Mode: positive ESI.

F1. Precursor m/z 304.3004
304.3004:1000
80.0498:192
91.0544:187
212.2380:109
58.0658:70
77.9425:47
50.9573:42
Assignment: Tentatively Benzododecinium, CCCCCCCCCCCC[N+](C)(C)Cc1ccccc1 or a related isomer (C21H38N, [M]+). RT 596 s.
Structure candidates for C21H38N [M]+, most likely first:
- Benzododecinium, CCCCCCCCCCCC[N+](C)(C)Cc1ccccc1 (0.34)
- Cetylpyridinium, CCCCCCCCCCCCCCCC[n+]1ccccc1 (0.06)
- not listed (0.60)
Peak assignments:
- 304.3004 precursor
- 212.2380 C14H30N+ (C7H8 lost)
- 91.0544 C7H7+
- 80.0498 C5H6N+
- 58.0658 C3H8N+

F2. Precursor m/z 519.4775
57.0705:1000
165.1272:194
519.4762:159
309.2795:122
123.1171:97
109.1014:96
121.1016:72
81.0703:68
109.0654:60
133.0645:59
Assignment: Tentative formulas, best first: C34H63O3+, score 0.90. The first would be C34H62O3 as [M+H]+. Assuming C34H63O3+: main product ions: 309.2795 C20H37O2+, 165.1272 C11H17O+, 133.0645 C9H9O+, 123.1171 C9H15+, 121.1016 C9H13+, 109.1014 C8H13+, 109.0654 C7H9O+, 81.0703 C6H9+, 57.0705 C4H9+. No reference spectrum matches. RT 598 s.

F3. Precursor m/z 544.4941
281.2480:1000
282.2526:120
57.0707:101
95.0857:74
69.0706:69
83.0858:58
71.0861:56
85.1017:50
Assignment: Best ion formula, uncertain: C32H66NO5+. RT 603 s.
Peak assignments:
- 281.2480 C18H33O2+
- 95.0857 C7H11+
- 85.1017 C6H13+
- 83.0858 C6H11+
- 71.0861 C5H11+
- 69.0706 C5H9+
- 57.0707 C4H9+

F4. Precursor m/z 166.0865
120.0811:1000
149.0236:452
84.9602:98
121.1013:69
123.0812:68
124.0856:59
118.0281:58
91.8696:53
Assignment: Tentatively Phenylalanine, NC(Cc1ccccc1)C(=O)O or a related isomer (C9H11NO2, [M+H]+). RT 605 s.
Structure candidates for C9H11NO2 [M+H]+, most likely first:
- Phenylalanine, NC(Cc1ccccc1)C(=O)O (0.41)
- not listed (0.59)
Peak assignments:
- 123.0812 C8H11O+ (HNCO lost)
- 120.0811 C8H10N+ (CH2O2 lost)
- 118.0281 C7H4NO+ (C2H8O lost)

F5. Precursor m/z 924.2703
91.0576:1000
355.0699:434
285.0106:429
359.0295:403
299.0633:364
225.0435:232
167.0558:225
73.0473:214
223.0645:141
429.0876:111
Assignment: Reads as siloxane background ion. RT 605 s.

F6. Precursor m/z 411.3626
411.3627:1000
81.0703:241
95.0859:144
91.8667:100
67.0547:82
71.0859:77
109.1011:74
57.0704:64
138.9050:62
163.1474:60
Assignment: Best ion formula, uncertain: C29H47O+. RT 611 s.
Structure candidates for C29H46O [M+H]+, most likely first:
- Stigmasta-3,5-dien-7-one, CCC(CCC(C)C1CCC2C3C(=O)C=C4C=CCCC4(C)C3CCC12C)C(C)C (0.14)
- C=C1CC2CCC3(C)C4CCC5(C)C(C(C)CCCC(C)C)CCC5C4CC23C1=O (0.12)
- C=C1C(=O)CC2CCC3(C)C4CCC5(C)C(C(C)CCCC(C)C)CCC5C4CC123 (0.08)
- CC1=CC2CCC3(C)C4CCC5(C)C(C(C)CCCC(C)C)CCC5C4CC23C1=O (0.06)
- not listed (0.60)
Peak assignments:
- 411.3627 precursor
- 109.1011 C8H13+
- 95.0859 C7H11+
- 81.0703 C6H9+
- 71.0859 C5H11+
- 67.0547 C5H7+
- 57.0704 C4H9+

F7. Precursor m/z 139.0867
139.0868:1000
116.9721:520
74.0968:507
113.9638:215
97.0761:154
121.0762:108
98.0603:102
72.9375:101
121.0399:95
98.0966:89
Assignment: Best ion formula, uncertain: C7H11N2O+. RT 708 s.

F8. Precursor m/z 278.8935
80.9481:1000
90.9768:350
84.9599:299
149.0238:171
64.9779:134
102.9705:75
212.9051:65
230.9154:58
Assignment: Reads as inorganic or metal-containing ion. RT 714 s.

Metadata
Instrument: Q Exactive
Preparation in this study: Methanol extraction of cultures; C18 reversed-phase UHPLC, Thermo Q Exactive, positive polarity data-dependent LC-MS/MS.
Run type: standard
Treatment: iron added
Title: Cheese culture extracts 20190516
Keywords: cheese, bacteria, siderophore
MassIVE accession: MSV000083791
